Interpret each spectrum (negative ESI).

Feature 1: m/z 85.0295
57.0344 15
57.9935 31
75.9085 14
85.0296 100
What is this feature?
C4H5O2-; most likely C4H6O2 as [M-H]-. No structure assigned. The spectrum may be mixed. Elutes at 2.9 min. Energy setting: 10.

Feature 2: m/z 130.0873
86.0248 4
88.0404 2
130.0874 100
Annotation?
C6H12NO2-; most likely C6H13NO2 as [M-H]-. No structure assigned. Class: Carboxylic acids and derivatives. This scan alone may not settle the call. Estimated probability 0.92. Elutes at 2.9 min. Energy setting: 20.
Annotated peaks: m/z 86.0248 C3H4NO2- (loss of C3H8) | m/z 88.0404 C3H6NO2- (loss of C3H6) | m/z 130.0874 precursor

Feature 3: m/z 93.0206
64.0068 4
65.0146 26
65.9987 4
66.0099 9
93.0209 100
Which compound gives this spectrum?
C3HN4-; most likely C3H2N4 as [M-H]-. No structure assigned. Elutes at 2.9 min. Energy setting: 40.

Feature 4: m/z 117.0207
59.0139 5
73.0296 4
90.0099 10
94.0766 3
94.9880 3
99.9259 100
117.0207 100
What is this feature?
Reads as inorganic or metal-containing ion. Estimated probability 0.80. The spectrum may be mixed. Elutes at 2.9 min. Energy setting: 40.

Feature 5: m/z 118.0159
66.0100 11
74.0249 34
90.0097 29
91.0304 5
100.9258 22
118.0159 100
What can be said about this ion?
Low-mass fragments fit 74.0249 C2H4NO2-. Possible markers: 74.0249 (glycinate). Elutes at 2.9 min. Energy setting: 40.

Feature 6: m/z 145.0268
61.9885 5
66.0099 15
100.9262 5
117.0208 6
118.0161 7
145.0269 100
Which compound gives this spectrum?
The ion is C5HN6-. Elutes at 2.9 min. Energy setting: 40.

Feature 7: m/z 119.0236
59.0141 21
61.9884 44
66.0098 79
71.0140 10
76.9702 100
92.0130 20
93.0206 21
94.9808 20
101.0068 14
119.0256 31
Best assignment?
Low-mass fragments fit 71.0140 C3H3O2-, 59.0141 C2H3O2-. The spectrum may be mixed. Elutes at 2.9 min. Energy setting: 40.

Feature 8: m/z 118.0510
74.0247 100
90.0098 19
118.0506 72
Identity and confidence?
Likely threonine, CC(O)C(N)C(=O)O (C4H9NO3, [M-H]-). Class: Carboxylic acids and derivatives. Estimated probability 0.78. The spectrum may be mixed. Elutes at 2.9 min. Energy setting: 25.
Annotated peaks: m/z 74.0247 C2H4NO2- glycinate | m/z 118.0506 precursor
Structure candidates for C4H9NO3 [M-H]-, most likely first: threonine, CC(O)C(N)C(=O)O, p=0.78 | 1-amino-1,3-dihydroxybutan-2-one, CC(O)C(=O)C(N)O, p=0.04 | not listed, p=0.18

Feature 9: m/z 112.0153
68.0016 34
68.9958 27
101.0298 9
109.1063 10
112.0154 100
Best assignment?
C3H2N3O2-; most likely C3H3N3O2 as [M-H]-. No structure assigned. The spectrum may be mixed. Elutes at 3.0 min. Energy setting: 40.

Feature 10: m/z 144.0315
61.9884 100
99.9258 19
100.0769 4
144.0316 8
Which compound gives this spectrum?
Best ion formula, uncertain: C6H2N5-. Some main peaks are unassigned, so the spectrum may be mixed. The spectrum may be mixed. Elutes at 3.0 min. Energy setting: 40.

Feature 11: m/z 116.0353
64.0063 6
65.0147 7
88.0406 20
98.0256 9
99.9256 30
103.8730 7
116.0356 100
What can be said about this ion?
Losses from the precursor: H2O to 98.0256, CO to 88.0406. Low-mass fragments fit 88.0406 C3H6NO2-. Elutes at 3.0 min. Energy setting: 40.

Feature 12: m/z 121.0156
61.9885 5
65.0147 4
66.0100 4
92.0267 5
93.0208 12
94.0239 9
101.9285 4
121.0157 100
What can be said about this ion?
Best ion formula, uncertain: C4HN4O-. Elutes at 3.0 min. Energy setting: 40.

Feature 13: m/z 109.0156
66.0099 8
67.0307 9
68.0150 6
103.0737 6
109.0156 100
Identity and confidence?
C3HN4O-; most likely C3H2N4O as [M-H]-. No structure assigned. Elutes at 3.0 min. Energy setting: 40.

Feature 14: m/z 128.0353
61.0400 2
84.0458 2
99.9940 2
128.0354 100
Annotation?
The ion is C5H6NO3-. Elutes at 3.0 min. Energy setting: 20.

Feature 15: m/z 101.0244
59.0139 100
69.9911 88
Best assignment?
The ion is C4H5O3-. This scan alone may not settle the call. Estimated probability 0.98. The spectrum may be mixed. Elutes at 3.0 min. Energy setting: 40.
Annotated peaks: m/z 59.0139 C2H3O2- (loss of C2H2O)

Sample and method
Mass spectrometer: Thermo Orbitrap Exploris 120
Sample: run type: pooled QC; chromatography: HILIC; Atlantis Premier BEH Z-HILIC Column (2.1 × 100 mm, 1.7 μm); material: Tumor cells
Study: Metabolic Flux Analysis of Glycolysis and the Pentose Phosphate Pathway Using U-¹³C-Glucose Stable Isotope Tracing in Wild-type and sgTIGAR HT-29 Cl.16E Cells
Repository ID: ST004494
